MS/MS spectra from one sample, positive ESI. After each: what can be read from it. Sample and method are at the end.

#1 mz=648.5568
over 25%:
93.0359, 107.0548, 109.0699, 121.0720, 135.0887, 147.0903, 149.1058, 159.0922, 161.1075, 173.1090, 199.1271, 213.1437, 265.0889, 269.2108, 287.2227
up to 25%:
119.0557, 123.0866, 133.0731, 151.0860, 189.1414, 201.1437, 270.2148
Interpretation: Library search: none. No formula scored well. By mass alone: 161.1075 C10H13N2+, 159.0922 C10H11N2+. RT 654 s.

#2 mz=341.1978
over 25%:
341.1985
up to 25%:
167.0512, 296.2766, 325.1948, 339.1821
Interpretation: Best ion formula, uncertain: C19H25N4O2+. RT 656 s.

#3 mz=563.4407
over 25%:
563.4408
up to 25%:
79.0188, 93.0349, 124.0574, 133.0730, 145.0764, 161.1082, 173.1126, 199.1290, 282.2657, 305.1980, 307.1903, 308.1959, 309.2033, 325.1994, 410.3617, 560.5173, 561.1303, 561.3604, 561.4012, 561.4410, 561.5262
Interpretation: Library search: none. No formula scored well. By mass alone: 145.0764 C9H9N2+. RT 656 s.

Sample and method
Organism or sample type: Sarcophyton glaucum
MS platform: maXis
Genotype: clade F
Material: soft coral tissue, dried
Latitude and longitude as deposited: 7.21 N, 134.38 E
Method: C18 reverse phase, ESI positive, maXis
Extract: dichloromethane-methanol (1:1)
Project: Sarcophyton coral samples from Palau
Tags: coral
Accession: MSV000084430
